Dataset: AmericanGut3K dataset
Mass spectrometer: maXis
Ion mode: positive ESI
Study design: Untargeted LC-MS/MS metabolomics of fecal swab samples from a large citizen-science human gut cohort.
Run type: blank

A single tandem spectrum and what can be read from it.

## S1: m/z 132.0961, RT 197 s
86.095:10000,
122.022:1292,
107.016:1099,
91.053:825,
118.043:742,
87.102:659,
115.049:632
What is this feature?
No confident match or formula.
